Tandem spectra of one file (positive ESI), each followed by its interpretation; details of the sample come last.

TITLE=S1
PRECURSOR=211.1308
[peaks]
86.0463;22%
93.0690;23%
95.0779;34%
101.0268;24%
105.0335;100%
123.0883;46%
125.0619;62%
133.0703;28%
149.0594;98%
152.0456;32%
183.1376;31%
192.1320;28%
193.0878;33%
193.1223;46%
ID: Losses from the precursor: H2O to 193.1223, CO to 183.1376. Formula: undetermined. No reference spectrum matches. Retention 171 s.

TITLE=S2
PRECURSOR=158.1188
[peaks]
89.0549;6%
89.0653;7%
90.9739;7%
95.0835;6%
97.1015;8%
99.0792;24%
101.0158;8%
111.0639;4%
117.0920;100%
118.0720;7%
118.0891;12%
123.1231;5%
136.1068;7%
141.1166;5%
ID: Fragments with one fitting formula: 97.1015 C7H13+. Formula candidates: C8H16NO2+ 0.15. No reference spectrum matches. Retention 205 s.

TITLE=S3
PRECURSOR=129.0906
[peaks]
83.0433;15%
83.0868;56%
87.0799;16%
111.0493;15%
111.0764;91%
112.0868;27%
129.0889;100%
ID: Losses from the precursor: C2H2O to 87.0799. Fragments with one fitting formula: 83.0868 C6H11+. Formula: undetermined. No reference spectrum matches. Retention 181 s.

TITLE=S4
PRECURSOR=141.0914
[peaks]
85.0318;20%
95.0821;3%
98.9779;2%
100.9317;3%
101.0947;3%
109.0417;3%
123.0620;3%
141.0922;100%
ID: The ion is C8H13O2+. This scan alone may not settle the call. Retention 174 s.

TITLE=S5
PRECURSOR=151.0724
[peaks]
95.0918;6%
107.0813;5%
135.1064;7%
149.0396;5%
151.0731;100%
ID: Tentative composition C7H12NaO2+. This ion alone may not settle the call. Retention 104 s.

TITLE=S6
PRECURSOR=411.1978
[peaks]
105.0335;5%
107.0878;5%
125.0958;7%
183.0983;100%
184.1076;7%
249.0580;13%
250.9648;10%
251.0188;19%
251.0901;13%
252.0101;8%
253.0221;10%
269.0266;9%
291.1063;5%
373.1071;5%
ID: Tentative composition C19H32NaO8+. Retention 83 s.
Assigned peaks: 269.0266: C9H10NaO8+ (C10H22 lost); 251.0901: C11H16NaO5+ (C8H16O3 lost); 183.0983: C8H16NaO3+; 125.0958: C8H13O+; 105.0335: C7H5O+

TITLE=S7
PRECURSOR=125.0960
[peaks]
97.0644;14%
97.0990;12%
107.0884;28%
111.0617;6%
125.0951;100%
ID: Ion C8H13O+, likely [M+H]+ of C8H12O; structure open. Retention 101 s.

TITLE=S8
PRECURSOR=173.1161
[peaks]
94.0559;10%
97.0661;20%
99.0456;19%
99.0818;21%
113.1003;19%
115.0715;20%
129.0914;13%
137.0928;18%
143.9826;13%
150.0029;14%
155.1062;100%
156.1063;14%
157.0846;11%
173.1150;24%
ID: Ion C9H17O3+, likely [M+H]+ of C9H16O3; structure open. Retention 117 s.
Assigned peaks: 157.0846: C8H13O3+ (CH4 lost); 155.1062: C9H15O2+ (H2O lost); 129.0914: C7H13O2+ (C2H4O lost); 99.0818: C6H11O+ (C3H6O2 lost); 99.0456: C5H7O2+ (C4H10O lost); 97.0661: C6H9O+ (C3H8O2 lost)

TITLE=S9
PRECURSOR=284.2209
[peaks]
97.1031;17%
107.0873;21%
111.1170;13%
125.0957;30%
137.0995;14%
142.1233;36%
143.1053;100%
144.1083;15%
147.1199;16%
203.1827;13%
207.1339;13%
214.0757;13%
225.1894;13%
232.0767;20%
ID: Tentative composition C16H30NO3+. Retention 227 s.

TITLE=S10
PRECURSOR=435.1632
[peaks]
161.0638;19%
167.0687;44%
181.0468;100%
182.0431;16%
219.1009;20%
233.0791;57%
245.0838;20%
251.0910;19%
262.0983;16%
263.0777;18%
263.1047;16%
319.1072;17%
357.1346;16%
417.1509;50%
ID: Ion C22H27O9+, likely [M+H]+ of C22H26O9; structure open. Retention 173 s.
Ranked candidates for C22H26O9 [M+H]+: Ciwujiatone, COc1cc(C(=O)C2COC(c3cc(OC)c(O)c(OC)c3)C2CO)cc(OC)c1O, p=38%; none of these, p=62%
Assigned peaks: 417.1509: C22H25O8+ (H2O lost); 357.1346: C20H21O6+ (C2H6O3 lost); 263.0777: C10H15O8+ (C12H12O lost); 251.0910: C13H15O5+ (C9H12O4 lost); 245.0838: C7H17O9+ (C15H10 lost); 233.0791: C13H13O4+; 219.1009: C13H15O3+; 167.0687: C9H11O3+

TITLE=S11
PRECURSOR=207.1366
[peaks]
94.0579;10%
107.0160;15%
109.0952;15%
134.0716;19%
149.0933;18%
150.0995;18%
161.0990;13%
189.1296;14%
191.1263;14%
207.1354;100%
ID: Tentative composition C11H20NaO2+. This ion alone may not settle the call. Retention 240 s.

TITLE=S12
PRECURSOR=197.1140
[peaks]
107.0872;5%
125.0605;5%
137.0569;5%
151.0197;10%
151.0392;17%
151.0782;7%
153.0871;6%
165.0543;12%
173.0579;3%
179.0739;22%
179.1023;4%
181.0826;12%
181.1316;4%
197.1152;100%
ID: Fragments with one fitting formula: 107.0872 C8H11+. Formula: undetermined. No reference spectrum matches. Retention 132 s.

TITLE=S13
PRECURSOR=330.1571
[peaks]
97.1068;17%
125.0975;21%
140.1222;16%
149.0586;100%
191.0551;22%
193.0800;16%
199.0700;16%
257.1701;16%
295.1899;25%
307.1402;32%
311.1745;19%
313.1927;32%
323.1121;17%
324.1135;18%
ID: Formula: undetermined. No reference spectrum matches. Retention 205 s.

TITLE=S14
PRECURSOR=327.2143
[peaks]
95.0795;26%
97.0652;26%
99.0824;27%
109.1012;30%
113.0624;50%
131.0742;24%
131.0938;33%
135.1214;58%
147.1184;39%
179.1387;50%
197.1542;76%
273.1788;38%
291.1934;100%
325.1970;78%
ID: Tentative composition C18H31O5+. This scan alone may not settle the call. Some main peaks are unassigned, so the spectrum may be mixed. Retention 252 s.

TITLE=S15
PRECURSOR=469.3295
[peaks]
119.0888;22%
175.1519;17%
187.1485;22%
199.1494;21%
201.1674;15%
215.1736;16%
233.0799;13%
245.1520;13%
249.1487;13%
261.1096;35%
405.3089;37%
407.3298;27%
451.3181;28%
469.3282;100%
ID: Tentative composition C30H45O4+. Retention 261 s.

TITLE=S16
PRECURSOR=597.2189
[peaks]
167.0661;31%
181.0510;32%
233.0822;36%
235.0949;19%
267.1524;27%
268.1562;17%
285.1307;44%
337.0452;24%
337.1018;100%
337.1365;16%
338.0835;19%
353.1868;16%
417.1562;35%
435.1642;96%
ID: Losses from the precursor: C6H10O5 to 435.1642, C6H12O6 to 417.1562. Formula: undetermined. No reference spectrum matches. Retention 174 s.

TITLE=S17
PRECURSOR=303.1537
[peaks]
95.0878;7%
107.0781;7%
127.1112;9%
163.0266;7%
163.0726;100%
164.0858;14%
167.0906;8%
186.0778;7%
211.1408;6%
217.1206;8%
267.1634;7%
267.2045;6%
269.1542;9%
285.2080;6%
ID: Formula candidates: C13H23N2O6+ 0.14. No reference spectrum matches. Retention 217 s.

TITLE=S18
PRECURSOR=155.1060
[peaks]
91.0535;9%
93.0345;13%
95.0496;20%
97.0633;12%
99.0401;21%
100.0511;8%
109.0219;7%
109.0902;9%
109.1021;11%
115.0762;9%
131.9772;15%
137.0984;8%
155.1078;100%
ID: Ion C9H15O2+, likely [M+H]+ of C9H14O2; structure open. Retention 116 s.
Ranked candidates for C9H14O2 [M+H]+: 5-pentyl-3H-furan-2-one, CCCCCC1=CCC(=O)O1, p=29%; 4-Oxo-2-nonenal, CCCCCC(=O)C=CC=O, p=16%; 2,6-diethyl-2,3-dihydropyran-4-one, CCC1=CC(=O)CC(CC)O1, p=8%; none of these, p=47%
Assigned peaks: 155.1078: C9H15O2+ precursor; 115.0762: C6H11O2+ (C3H4 lost); 109.1021: C8H13+ (CH2O2 lost); 97.0633: C6H9O+ (C3H6O lost); 95.0496: C6H7O+ (C3H8O lost); 93.0345: C6H5O+ (C3H10O lost); 91.0535: C7H7+ (C2H8O2 lost)

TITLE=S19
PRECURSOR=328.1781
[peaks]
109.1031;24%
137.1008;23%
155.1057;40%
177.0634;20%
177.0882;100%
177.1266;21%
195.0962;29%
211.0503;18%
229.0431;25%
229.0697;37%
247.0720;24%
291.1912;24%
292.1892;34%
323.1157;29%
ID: Formula: undetermined. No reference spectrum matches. Retention 259 s.

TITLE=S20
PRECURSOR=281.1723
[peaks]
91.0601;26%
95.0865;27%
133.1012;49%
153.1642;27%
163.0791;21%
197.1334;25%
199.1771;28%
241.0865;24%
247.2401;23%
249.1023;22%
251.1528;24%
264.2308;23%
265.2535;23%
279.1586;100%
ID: Fragments with one fitting formula: 153.1642 C11H21+, 95.0865 C7H11+. Formula candidates: C16H25O4+ 0.12. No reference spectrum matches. Retention 272 s.

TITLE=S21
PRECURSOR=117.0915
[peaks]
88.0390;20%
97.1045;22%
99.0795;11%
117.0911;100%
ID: Tentative composition C6H13O2+. Possibly formed in the source. Retention 272 s.

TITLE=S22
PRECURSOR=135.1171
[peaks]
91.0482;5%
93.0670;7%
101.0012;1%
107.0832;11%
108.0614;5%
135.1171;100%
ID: Tentative composition C10H15+. Retention 163 s.

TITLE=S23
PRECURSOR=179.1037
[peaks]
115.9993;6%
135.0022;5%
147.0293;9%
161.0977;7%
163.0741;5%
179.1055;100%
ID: The ion is C9H16NaO2+. This ion alone may not settle the call. Retention 270 s.

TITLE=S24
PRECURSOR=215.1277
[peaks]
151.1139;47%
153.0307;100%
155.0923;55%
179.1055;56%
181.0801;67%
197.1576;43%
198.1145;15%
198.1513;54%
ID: Losses from the precursor: 2 H2O to 179.1055, CH2O2 + H2O to 151.1139. Formula: undetermined. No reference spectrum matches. Retention 135 s.

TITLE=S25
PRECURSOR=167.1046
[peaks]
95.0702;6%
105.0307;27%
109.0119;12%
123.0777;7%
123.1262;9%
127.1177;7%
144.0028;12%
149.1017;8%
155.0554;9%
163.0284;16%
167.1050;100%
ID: Tentative composition C10H15O2+. This scan alone may not settle the call. Retention 200 s.

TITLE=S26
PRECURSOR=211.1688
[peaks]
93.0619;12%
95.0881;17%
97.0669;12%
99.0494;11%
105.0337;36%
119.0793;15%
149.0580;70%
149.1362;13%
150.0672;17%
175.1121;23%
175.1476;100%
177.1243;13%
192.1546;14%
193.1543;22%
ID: Tentative composition C13H23O2+. Retention 250 s.

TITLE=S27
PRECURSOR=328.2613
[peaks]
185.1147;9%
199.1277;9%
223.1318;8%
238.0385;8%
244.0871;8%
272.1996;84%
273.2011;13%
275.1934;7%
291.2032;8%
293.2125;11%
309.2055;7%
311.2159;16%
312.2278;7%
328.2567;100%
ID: Losses from the precursor: C4H8 to 272.1996. Formula: undetermined. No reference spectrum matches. Retention 272 s.

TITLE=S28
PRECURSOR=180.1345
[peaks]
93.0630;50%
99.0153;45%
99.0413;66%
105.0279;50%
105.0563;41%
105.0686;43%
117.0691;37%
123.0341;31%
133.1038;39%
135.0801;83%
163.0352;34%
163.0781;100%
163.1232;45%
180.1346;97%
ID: Tentative composition C9H19NNaO+. This ion alone may not settle the call. Some main peaks are unassigned, so the spectrum may be mixed. Retention 226 s.

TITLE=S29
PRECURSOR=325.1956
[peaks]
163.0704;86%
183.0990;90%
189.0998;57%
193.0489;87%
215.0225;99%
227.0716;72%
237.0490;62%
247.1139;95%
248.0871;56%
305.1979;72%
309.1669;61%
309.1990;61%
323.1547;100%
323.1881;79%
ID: Tentative composition C16H30NaO5+. This ion alone may not settle the call. Some main peaks are unassigned, so the spectrum may be mixed. Retention 236 s.

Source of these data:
Source given for the study: environmental samples
Acquired on: maXis
Study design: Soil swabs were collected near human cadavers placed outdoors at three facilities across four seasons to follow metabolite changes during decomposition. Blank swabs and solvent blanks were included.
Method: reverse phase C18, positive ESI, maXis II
Setting: temperate forest facility
Material: soil swab near human cadaver
Treatment: cadaver decomposition
Title: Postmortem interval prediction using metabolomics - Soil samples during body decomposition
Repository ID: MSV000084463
